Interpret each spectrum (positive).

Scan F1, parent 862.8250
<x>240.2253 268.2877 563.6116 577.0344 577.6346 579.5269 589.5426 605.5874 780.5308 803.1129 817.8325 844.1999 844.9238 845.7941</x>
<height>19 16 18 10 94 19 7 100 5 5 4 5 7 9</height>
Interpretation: Tentative composition C55H108NO5+. It comes off at 29.3 min.

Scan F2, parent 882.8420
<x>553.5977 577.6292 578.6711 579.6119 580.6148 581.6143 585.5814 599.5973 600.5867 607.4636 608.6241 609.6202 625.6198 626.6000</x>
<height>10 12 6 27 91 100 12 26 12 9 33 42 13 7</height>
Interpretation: Tentative composition C55H110NO6+. What was isolated is the M+2 isotope of that ion. It comes off at 29.2 min.

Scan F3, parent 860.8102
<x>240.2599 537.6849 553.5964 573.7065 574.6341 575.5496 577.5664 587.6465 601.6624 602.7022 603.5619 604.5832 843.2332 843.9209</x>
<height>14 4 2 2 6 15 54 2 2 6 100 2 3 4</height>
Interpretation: Tentative composition C55H106NO5+. It comes off at 28.8 min.
Peak formulas, by exact mass: 603.5619: C39H73NO3+•

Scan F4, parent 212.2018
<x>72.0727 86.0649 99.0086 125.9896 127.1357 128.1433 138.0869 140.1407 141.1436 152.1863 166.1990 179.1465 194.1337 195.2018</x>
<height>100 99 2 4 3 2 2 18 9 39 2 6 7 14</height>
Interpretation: Tentative composition C13H26NO+. Much of the strong signal is not assigned to this ion. It comes off at 28.9 min.

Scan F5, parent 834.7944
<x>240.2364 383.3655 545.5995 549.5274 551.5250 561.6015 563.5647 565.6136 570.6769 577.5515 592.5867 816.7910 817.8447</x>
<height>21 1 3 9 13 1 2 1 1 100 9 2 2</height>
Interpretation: Tentative composition C53H104NO5+. It comes off at 28.8 min.

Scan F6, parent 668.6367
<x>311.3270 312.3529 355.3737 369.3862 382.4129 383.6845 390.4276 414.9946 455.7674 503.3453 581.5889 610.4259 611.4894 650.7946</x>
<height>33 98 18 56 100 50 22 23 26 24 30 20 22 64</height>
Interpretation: Tentative composition C45H82NO2+. A better scan would help confirm this. Much of the strong signal is not assigned to this ion. It comes off at 29.1 min.

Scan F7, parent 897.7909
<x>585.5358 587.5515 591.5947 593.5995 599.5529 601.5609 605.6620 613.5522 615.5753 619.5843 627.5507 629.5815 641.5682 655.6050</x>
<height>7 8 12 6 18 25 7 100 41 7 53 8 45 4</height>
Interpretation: Ion formula C56H106NaO6+; adduct and structure open. Another ion of the same compound would help confirm this. It comes off at 28.9 min.

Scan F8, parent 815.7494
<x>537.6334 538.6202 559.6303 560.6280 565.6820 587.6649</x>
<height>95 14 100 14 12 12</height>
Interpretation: Tentative composition C51H100NaO5+. Another ion of the same compound would help confirm this. It comes off at 29.0 min.

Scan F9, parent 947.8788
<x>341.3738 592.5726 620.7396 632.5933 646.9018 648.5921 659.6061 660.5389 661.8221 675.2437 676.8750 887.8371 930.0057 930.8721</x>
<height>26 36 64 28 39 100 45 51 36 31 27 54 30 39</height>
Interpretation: Tentative composition C59H115N2O6+. Another ion of the same compound would help confirm this. It comes off at 29.1 min.

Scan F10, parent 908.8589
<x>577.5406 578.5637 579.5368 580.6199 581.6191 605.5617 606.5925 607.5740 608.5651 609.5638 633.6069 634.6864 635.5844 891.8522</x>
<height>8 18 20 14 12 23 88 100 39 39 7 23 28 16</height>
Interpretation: Tentative composition C57H112NO6+. What was isolated is the M+2 isotope of that ion. It comes off at 29.1 min.

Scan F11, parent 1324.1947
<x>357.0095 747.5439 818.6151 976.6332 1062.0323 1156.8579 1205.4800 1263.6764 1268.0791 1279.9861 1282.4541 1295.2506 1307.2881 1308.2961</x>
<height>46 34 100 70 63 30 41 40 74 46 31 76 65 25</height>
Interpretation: Tentative composition C90H156NaO4+. Another ion of the same compound would help confirm this. Much of the strong signal is not assigned to this ion. It comes off at 29.1 min.

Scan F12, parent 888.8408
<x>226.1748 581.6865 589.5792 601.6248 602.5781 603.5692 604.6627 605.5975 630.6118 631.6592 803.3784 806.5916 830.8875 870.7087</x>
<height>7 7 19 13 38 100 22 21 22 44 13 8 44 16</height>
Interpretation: Ion formula C57H110NO5+; adduct and structure open. A better scan would help confirm this. It comes off at 29.3 min.

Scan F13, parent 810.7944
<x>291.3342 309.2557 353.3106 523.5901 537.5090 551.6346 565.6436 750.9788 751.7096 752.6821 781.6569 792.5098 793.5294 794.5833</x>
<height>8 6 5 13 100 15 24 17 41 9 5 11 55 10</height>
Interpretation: Tentative composition C51H104NO5+. It comes off at 29.0 min.

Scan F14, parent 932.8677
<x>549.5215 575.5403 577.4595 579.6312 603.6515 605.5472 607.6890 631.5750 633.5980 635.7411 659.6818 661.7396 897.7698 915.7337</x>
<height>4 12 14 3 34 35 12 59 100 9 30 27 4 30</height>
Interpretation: Ion formula C59H114NO6+; adduct and structure open. It comes off at 29.2 min.

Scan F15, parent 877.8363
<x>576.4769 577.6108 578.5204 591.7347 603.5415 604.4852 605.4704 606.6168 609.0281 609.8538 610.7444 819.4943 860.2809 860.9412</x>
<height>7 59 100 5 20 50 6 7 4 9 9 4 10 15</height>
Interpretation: Tentative composition C55H109N2O5+. A better scan would help confirm this. Much of the strong signal is not assigned to this ion. It comes off at 29.0 min.

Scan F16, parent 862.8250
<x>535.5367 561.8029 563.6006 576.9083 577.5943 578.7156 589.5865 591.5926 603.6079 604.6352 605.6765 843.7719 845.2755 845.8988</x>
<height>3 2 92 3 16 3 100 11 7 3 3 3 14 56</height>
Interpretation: Tentative composition C55H108NO5+. A better scan would help confirm this. It comes off at 28.9 min.

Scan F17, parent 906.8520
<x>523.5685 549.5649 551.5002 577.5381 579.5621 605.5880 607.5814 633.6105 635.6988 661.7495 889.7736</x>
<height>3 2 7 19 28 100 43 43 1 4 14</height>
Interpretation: Tentative composition C57H112NO6+. It comes off at 29.1 min.
Peak formulas, by exact mass: 605.5880: C40H77O3+

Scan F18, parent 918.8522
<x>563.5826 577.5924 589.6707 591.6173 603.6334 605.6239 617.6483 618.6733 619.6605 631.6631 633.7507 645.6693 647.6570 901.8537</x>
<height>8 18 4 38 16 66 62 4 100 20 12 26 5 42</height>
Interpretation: Ion formula C58H112NO6+; adduct and structure open. A better scan would help confirm this. It comes off at 28.9 min.

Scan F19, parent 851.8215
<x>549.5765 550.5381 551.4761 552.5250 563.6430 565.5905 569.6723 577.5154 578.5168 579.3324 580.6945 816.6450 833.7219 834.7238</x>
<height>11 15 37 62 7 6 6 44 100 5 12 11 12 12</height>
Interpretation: Tentative composition C53H107N2O5+. A better scan would help confirm this. It comes off at 29.0 min.

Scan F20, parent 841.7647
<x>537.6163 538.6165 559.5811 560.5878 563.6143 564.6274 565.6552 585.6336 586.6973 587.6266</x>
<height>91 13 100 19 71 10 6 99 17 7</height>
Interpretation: Tentative composition C53H102NaO5+. It comes off at 28.9 min.
Peak formulas, by exact mass: 559.5811: C37H76NaO+ | 563.6143: C39H79O+

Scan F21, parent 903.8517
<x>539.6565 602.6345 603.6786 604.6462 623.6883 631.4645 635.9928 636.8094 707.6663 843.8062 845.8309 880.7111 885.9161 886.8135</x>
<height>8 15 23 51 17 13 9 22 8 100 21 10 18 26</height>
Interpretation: Tentative composition C57H111N2O5+. Another ion of the same compound would help confirm this. It comes off at 29.0 min.

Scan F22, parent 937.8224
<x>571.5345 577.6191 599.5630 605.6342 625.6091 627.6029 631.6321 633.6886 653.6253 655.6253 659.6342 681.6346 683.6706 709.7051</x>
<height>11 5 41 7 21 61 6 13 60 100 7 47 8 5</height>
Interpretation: Ion C59H110NaO6+, likely [M+Na]+ of C59H110O6; structure open. A better scan would help confirm this. It comes off at 29.1 min.
Peak formulas, by exact mass: 599.5630: C37H75O5+ | 655.6253: C41H83O5+

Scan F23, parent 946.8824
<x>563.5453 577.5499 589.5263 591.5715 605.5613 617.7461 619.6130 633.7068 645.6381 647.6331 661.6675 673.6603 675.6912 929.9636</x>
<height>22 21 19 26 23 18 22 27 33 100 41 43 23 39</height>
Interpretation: Tentative composition C60H116NO6+. It comes off at 29.3 min.

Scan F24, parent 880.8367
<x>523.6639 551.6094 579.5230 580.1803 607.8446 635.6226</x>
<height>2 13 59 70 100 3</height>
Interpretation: Tentative composition C55H110NO6+. Much of the strong signal is not assigned to this ion. It comes off at 29.1 min.

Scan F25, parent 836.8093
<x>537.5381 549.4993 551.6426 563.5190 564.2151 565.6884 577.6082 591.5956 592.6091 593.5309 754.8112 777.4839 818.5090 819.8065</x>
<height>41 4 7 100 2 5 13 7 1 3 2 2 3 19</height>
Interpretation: Tentative composition C53H106NO5+. Much of the strong signal is not assigned to this ion. It comes off at 28.9 min.

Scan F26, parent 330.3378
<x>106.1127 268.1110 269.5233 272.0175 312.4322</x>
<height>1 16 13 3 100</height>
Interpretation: Ion formula C20H44NO2+; adduct and structure open. Much of the strong signal is not assigned to this ion. It comes off at 29.1 min.

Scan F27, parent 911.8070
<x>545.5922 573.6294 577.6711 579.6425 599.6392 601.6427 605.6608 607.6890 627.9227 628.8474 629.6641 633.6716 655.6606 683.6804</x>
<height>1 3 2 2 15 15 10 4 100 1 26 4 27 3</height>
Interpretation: Ion formula C57H108NaO6+; adduct and structure open. A better scan would help confirm this. It comes off at 29.1 min.

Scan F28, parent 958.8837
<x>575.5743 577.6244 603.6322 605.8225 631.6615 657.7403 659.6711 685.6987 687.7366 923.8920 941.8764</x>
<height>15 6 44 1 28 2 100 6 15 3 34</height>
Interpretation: Tentative composition C61H116NO6+. It comes off at 29.0 min.
Peak formulas, by exact mass: 659.6711: C45H87O2+

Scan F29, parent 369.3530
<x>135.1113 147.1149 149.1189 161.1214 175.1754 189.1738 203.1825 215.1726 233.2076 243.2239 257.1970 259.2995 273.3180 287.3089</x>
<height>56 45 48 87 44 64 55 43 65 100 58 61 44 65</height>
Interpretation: Ion formula C27H45+; adduct and structure open. A better scan would help confirm this. Much of the strong signal is not assigned to this ion. It comes off at 29.2 min.

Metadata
Species: Homo sapiens
MS platform: LTQ Orbitrap Velos
Study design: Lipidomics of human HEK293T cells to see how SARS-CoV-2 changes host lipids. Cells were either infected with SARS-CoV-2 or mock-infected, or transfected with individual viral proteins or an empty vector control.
Time: 48 h
Strain: HEK293T
Material: cells
Dataset: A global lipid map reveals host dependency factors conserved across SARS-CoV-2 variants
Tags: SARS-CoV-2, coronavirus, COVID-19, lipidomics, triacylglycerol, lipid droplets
